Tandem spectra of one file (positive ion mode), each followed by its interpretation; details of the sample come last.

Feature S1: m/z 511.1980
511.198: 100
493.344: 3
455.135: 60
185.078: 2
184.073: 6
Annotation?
C23H38NaO7P2+; most likely C23H38O7P2 as [M+Na]+. No structure assigned. Another ion of the same compound would help confirm this. Observed at 2.1 min.
Peak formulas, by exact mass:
  455.135 C19H30NaO7P2+ (loss of C4H8)
  511.198 C23H38NaO7P2+ (precursor)

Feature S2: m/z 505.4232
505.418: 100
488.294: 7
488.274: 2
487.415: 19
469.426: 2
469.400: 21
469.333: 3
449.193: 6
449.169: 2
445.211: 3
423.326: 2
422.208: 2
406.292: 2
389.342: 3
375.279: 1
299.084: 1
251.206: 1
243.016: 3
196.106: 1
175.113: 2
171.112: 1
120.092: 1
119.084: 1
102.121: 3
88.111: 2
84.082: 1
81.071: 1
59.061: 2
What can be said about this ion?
Mass differences fit H2O to 487.415. Fragments with one fitting formula: 59.061 C2H7N2+. Observed at 2.9 min.

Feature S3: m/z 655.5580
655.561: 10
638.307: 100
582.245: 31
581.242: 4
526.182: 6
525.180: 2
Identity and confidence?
Tentative composition C38H75N2O6+. Another ion of the same compound would help confirm this. Much of the strong signal is not assigned to this ion. Observed at 2.7 min.

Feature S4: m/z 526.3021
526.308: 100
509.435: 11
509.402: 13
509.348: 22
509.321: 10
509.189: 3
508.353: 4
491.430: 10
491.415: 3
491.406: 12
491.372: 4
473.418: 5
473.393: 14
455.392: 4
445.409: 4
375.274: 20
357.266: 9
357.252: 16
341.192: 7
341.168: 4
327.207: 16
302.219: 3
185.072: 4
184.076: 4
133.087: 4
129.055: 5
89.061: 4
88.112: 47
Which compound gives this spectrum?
Fragments with one fitting formula: 133.087 C6H13O3+, 129.055 C6H9O3+, 88.112 C5H14N+. Observed at 2.9 min.

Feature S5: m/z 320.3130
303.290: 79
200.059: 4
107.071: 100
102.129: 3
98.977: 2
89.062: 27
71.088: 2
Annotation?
Tentative composition C18H42NO3+. A better scan would help confirm this. Observed at 2.8 min.
Peak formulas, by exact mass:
  107.071 C4H11O3+
  303.290 C18H39O3+ (loss of NH3)
Structure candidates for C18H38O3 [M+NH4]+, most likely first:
  2-(2-tetradecoxyethoxy)ethanol, CCCCCCCCCCCCCCOCCOCCO 34%
  other 66%

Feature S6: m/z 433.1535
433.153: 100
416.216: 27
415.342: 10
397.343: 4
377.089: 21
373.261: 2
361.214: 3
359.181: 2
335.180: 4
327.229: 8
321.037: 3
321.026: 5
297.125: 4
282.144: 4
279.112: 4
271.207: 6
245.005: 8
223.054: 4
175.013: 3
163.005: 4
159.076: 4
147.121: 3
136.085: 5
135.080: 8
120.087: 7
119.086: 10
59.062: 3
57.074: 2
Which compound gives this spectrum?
Mass differences fit H3PO4 to 335.180. Fragments with one fitting formula: 159.076 C6H11N2O3+, 119.086 C9H11+. Observed at 2.5 min.

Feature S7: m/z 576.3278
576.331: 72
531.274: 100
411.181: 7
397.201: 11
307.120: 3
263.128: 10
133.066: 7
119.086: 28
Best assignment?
Mass differences fit C2H7N to 531.274. Fragments with one fitting formula: 119.086 C9H11+. Observed at 2.6 min.

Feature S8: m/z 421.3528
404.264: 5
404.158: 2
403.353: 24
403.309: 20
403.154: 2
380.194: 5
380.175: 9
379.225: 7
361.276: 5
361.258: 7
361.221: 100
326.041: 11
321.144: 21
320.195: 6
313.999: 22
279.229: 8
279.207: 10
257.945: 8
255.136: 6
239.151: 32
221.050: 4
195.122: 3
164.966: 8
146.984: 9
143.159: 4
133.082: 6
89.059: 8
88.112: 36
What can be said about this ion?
Tentative composition C23H49O6+. A better scan would help confirm this. Observed at 2.2 min.

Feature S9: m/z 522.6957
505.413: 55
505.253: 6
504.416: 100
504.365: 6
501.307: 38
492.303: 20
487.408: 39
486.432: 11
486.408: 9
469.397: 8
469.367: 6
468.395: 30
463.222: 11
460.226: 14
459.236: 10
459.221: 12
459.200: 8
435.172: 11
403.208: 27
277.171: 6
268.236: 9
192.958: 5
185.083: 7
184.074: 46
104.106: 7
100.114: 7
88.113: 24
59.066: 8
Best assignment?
Fragments with one fitting formula: 104.106 C5H14NO+, 88.113 C5H14N+. Observed at 2.4 min.

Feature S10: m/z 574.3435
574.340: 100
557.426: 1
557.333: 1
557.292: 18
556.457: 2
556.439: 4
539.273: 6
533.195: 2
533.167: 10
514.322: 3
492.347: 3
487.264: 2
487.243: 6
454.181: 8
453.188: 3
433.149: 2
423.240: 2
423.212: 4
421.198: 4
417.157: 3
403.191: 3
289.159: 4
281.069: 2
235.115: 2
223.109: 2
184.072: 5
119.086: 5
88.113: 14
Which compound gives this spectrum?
Mass differences fit C2H4O2 to 514.322. Fragments with one fitting formula: 119.086 C9H11+. Observed at 2.1 min.

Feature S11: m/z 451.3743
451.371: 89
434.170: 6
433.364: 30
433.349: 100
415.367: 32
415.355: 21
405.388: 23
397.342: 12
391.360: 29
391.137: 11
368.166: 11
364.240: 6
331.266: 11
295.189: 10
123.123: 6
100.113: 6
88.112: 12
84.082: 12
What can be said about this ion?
Mass differences fit H2O to 433.364, 2 H2O to 415.355. Fragments with one fitting formula: 100.113 C6H14N+, 88.112 C5H14N+. Observed at 2.3 min.

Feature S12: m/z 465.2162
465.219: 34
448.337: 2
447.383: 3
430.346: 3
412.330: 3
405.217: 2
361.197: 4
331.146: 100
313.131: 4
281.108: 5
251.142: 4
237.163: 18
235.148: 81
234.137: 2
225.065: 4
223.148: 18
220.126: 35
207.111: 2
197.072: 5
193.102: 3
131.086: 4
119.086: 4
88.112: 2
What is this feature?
Tentative formulas, best first: C30H29N2O3+, score 0.13. Observed at 2.3 min.

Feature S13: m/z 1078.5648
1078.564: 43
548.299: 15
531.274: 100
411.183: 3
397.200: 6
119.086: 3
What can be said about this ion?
Tentative composition C66H80NO12+. Another ion of the same compound would help confirm this. Much of the strong signal is not assigned to this ion. Observed at 2.6 min.

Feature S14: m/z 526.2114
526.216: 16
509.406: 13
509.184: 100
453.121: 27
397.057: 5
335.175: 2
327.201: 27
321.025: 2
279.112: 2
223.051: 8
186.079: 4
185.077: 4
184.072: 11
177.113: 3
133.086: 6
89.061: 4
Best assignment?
Tentative formulas, best first: C25H36NO9S+, score 0.08. Observed at 2.1 min.

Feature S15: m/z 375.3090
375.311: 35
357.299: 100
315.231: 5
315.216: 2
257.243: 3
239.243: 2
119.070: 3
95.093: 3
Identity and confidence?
C21H43O5+; most likely C21H42O5 as [M+H]+. No structure assigned. A better scan would help confirm this. Observed at 2.5 min.
Peak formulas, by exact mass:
  357.299 C21H41O4+ (loss of H2O)
  375.311 C21H43O5+ (precursor)

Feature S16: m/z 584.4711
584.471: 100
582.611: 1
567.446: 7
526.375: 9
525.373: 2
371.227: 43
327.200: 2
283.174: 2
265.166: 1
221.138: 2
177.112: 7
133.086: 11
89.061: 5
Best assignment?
Tentatively CCCCCCCCCCCCCCOCCOCCOCCOCCOCCOCCOCCOCCO or a related isomer (C30H62O9, [M+NH4]+). Observed at 2.3 min.
Peak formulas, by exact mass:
  89.061 C4H9O2+
  133.086 C6H13O3+
  177.112 C8H17O4+
  221.138 C10H21O5+
  283.174 C12H27O7+
  327.200 C14H31O8+
  371.227 C16H35O9+
  567.446 C30H63O9+ (loss of NH3)
  584.471 C30H66NO9+ (precursor)
Structure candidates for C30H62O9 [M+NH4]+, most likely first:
  CCCCCCCCCCCCCCOCCOCCOCCOCCOCCOCCOCCOCCO 39%
  CCCCCCCCCCCCC(C)OCCOCCOCCOCCOCCOCCOCCOCCO (in silico) 5%
  other 56%

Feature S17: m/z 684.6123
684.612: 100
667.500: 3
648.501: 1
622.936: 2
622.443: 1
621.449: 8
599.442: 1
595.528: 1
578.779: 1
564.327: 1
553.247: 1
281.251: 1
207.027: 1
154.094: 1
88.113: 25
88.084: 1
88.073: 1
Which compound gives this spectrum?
Tentative composition C41H82NO6+. A better scan would help confirm this. Observed at 2.9 min.
Peak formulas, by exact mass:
  88.113 C5H14N+
  684.612 C41H82NO6+ (precursor)

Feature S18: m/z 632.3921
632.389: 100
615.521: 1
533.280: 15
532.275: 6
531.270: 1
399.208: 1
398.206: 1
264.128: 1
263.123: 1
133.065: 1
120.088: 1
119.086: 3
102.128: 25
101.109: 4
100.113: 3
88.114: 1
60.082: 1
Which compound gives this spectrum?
Fragments with one fitting formula: 119.086 C9H11+, 102.128 C6H16N+, 100.113 C6H14N+. Observed at 2.6 min.

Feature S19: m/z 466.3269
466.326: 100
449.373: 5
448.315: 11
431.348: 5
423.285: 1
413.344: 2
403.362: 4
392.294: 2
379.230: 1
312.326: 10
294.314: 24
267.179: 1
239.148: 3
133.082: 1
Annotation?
Likely the lipid LPE O-18:1 (C23H48NO6P, [M+H]+). Observed at 2.9 min.
Peak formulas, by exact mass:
  294.314 C20H40N+
  312.326 C20H42NO+
  392.294 C20H43NO4P+ (loss of C3H6O2)
  423.285 C21H44O6P+ (loss of C2H5N)
  466.326 C23H49NO6P+ (precursor)

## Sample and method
Species: Homo sapiens
Material: plasma
Clinical group: scleroderma, low risk of PAH
Method: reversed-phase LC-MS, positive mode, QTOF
Treatment: peak exercise
Data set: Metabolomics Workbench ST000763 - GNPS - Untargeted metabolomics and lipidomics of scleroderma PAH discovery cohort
